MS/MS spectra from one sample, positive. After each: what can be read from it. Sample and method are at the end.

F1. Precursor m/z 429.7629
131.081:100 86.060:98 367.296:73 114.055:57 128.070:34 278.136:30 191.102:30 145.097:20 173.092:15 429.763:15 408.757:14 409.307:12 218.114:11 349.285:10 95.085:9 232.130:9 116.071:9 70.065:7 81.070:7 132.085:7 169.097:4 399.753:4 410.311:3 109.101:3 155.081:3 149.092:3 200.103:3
Fragments with one fitting formula: 116.071 C5H10NO2+, 114.055 C5H8NO2+, 95.085 C7H11+, 86.060 C4H8NO+, 81.070 C6H9+, 70.065 C4H8N+. Elutes at 11.6 min.

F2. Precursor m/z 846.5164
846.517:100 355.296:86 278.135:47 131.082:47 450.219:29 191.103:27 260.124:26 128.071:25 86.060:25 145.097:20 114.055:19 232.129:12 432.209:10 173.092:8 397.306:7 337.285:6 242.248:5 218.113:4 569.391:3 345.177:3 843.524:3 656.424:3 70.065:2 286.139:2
Likely formula C39H71N7O13 ([M+H]+, ion C39H72N7O13+). Likely class: Carboxylic acids and derivatives. Elutes at 11.6 min.
Candidates for C39H71N7O13 [M+H]+, with the chance of each: CCCCCCCCCCCCCCC(=O)NC(CCCN(O)C(C)=O)C(=O)NC(CCCN(O)C(C)=O)C(=O)NC(CO)C(=O)NC(CCCN(O)C(C)=O)C(=O)O (in silico): 0.11 | CC(=O)N(O)CCCC(NC(=O)C(CO)NC(=O)C(CCCN(O)C(C)=O)NC(=O)C(CCCN(O)C(C)=O)NC(=O)CCCCCCCCCCCC(C)C)C(=O)O (in silico): 0.06 | CCC(C)CCCCCCCCCCC(=O)NC(CCCN(O)C(C)=O)C(=O)NC(CCCN(O)C(C)=O)C(=O)NC(CO)C(=O)NC(CCCN(O)C(C)=O)C(=O)O (in silico): 0.03 | other: 0.80
Peaks: 86.060: C4H8NO+ | 114.055: C5H8NO2+ | 128.071: C6H10NO2+ | 131.082: C5H11N2O2+ | 145.097: C6H13N2O2+ | 173.092: C7H13N2O3+ | 242.248: C15H32NO+ | 337.285: C20H37N2O2+ | 355.296: C20H39N2O3+ | 846.517: C39H72N7O13+ precursor

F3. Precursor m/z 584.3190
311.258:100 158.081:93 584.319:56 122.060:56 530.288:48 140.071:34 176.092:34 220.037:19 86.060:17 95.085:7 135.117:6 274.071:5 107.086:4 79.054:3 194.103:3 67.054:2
Likely formula C26H50NO11P ([M+H]+, ion C26H51NO11P+). Elutes at 11.7 min.
Peaks: 86.060: C4H8NO+ | 95.085: C7H11+ | 107.086: C8H11+ | 122.060: C7H8NO+ | 135.117: C10H15+ | 140.071: C7H10NO2+ | 158.081: C7H12NO3+ | 176.092: C7H14NO4+ | 220.037: C7H11NO5P+ | 274.071: C14H12NO5+ | 311.258: C19H35O3+ | 530.288: C26H45NO8P+ (3 H2O lost) | 584.319: C26H51NO11P+ precursor

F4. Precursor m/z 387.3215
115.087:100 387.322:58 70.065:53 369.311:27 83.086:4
[M+H]+ of C21H42N2O4; a weak lead is 3-hydroxyhexadecanoyl ornithine, CCCCCCCCCCCCCC(O)CC(=O)NC(CCCN)C(=O)O or something close to it. Likely class: Carboxylic acids and derivatives. Elutes at 11.8 min.
Candidates for C21H42N2O4 [M+H]+, with the chance of each: 3-hydroxyhexadecanoyl ornithine, CCCCCCCCCCCCCC(O)CC(=O)NC(CCCN)C(=O)O: 0.55 | other: 0.45
Peaks: 70.065: C4H8N+ | 115.087: C5H11N2O+ | 369.311: C21H41N2O3+ (H2O lost) | 387.322: C21H43N2O4+ precursor

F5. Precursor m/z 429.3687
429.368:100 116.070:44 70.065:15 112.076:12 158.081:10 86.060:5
Likely formula C24H48N2O4 ([M+H]+, ion C24H49N2O4+). Elutes at 12.0 min.
Candidates for C24H48N2O4 [M+H]+, with the chance of each: CCCCCCCCCCCCCCCCC(O)CC(=O)NC(CCCN)C(=O)O (in silico): 0.13 | CCCCCCCCCCCCCCCCOC(=O)CN(C)CCN(C)CC(=O)O: 0.03 | other: 0.84
Peaks: 70.065: C4H8N+ | 86.060: C4H8NO+ | 112.076: C6H10NO+ | 116.070: C5H10NO2+ | 158.081: C7H12NO3+ | 429.368: C24H49N2O4+ precursor

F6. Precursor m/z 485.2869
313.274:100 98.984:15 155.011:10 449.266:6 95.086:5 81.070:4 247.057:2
Tentatively the lipid LPG 16:0 (C22H45O9P, [M+H]+). Elutes at 12.2 min.
Peaks: 81.070: C6H9+ | 95.086: C7H11+ | 98.984: H4O4P+ | 155.011: C3H8O5P+ | 313.274: C19H37O3+ | 449.266: C22H42O7P+ (2 H2O lost)

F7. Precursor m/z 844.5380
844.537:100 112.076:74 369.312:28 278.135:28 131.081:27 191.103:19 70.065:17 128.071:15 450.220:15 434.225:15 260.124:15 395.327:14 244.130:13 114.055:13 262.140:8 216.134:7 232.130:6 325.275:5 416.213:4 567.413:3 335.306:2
Fragments with one fitting formula: 114.055 C5H8NO2+, 70.065 C4H8N+. Elutes at 12.2 min.

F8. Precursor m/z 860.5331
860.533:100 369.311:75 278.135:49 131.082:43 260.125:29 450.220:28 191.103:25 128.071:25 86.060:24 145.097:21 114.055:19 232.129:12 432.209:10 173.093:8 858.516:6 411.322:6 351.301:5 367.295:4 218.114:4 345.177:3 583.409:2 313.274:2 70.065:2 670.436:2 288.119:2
Likely formula C40H73N7O13 ([M+H]+, ion C40H74N7O13+). Elutes at 12.2 min.
Candidates for C40H73N7O13 [M+H]+, with the chance of each: CCCCCCCCCCCCCCCC(=O)NC(CCCN(O)C(C)=O)C(=O)NC(CCCN(O)C(C)=O)C(=O)NC(CO)C(=O)NC(CCCN(O)C(C)=O)C(=O)O (in silico): 0.20 | other: 0.80
Peaks: 86.060: C4H8NO+ | 114.055: C5H8NO2+ | 128.071: C6H10NO2+ | 131.082: C5H11N2O2+ | 145.097: C6H13N2O2+ | 173.093: C7H13N2O3+ | 351.301: C21H39N2O2+ | 367.295: C21H39N2O3+ | 369.311: C21H41N2O3+ | 860.533: C40H74N7O13+ precursor

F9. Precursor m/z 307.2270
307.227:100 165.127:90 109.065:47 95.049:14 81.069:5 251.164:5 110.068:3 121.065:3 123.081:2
Likely formula C19H30O3 ([M+H]+, ion C19H31O3+). Elutes at 12.5 min.
Candidates for C19H30O3 [M+H]+, with the chance of each: 9-(3-methyl-5-pentylfuran-2-yl)non-8-enoic acid, CCCCCc1cc(C)c(C=CCCCCCCC(=O)O)o1: 0.20 | other: 0.80
Peaks: 81.069: C6H9+ | 95.049: C6H7O+ | 109.065: C7H9O+ | 165.127: C11H17O+ | 251.164: C15H23O3+ (C4H8 lost) | 307.227: C19H31O3+ precursor

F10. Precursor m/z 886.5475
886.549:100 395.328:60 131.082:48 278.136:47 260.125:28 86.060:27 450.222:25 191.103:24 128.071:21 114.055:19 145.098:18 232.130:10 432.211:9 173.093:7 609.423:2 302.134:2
Fragments with one fitting formula: 114.055 C5H8NO2+, 86.060 C4H8NO+. Elutes at 12.6 min.

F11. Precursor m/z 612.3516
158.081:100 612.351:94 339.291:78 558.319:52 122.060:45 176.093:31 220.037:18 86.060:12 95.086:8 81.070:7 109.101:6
Neutral losses: 3 H2O to 558.319. Fragments with one fitting formula: 109.101 C8H13+, 95.086 C7H11+, 86.060 C4H8NO+, 81.070 C6H9+. Formula candidates: C28H55NO11P+, score 0.25; C35H50NO8+, score 0.19. Elutes at 12.8 min.

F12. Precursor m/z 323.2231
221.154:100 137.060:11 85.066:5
Ion formula probably C19H31O4+. Elutes at 12.9 min.
Candidates for C19H30O4 [M+H]+, with the chance of each: Rapanone, CCCCCCCCCCCCCC1=C(O)C(=O)C=C(O)C1=O: 0.34 | other: 0.66
Peaks: 85.066: C5H9O+ | 137.060: C8H9O2+ | 221.154: C14H21O2+

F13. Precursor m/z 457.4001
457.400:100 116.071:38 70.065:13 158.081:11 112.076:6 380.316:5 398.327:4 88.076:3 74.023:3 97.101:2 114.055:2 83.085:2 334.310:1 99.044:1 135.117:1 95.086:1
Neutral losses: C3H9N to 398.327. Fragments with one fitting formula: 116.071 C5H10NO2+, 114.055 C5H8NO2+, 97.101 C7H13+, 88.076 C4H10NO+, 83.085 C6H11+, 74.023 C2H4NO2+, 70.065 C4H8N+. Formula candidates: C26H53N2O4+, score 0.45. Elutes at 13.1 min.

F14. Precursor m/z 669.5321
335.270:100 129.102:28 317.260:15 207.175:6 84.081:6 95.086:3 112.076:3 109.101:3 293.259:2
Ion formula probably C40H69N4O4+. Likely class: Carboxylic acids and derivatives. Elutes at 13.1 min.
Peaks: 84.081: C5H10N+ | 129.102: C6H13N2O+ | 207.175: C14H23O+ | 317.260: C20H33N2O+ | 335.270: C20H35N2O2+

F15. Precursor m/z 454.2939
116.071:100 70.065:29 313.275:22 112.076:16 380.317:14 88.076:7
Formula candidates: C28H40NO4+, score 0.64. The first would be C28H39NO4 as [M+H]+. Assuming C28H40NO4+: fragment formulas: 116.071 C5H10NO2+, 112.076 C6H10NO+, 88.076 C4H10NO+, 70.065 C4H8N+. Elutes at 13.2 min.

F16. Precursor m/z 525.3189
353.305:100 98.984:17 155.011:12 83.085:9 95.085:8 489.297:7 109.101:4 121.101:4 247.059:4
Tentatively the lipid LPG 19:1 (C25H49O9P, [M+H]+). Elutes at 13.3 min.
Peaks: 83.085: C6H11+ | 95.085: C7H11+ | 98.984: H4O4P+ | 155.011: C3H8O5P+ | 353.305: C22H41O3+ | 489.297: C25H46O7P+ (2 H2O lost)

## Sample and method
Sample origin: Vibrio
Acquired on: impact II
Run details: medium: agar; extract: Lyophilized; strain: MCA25
Project: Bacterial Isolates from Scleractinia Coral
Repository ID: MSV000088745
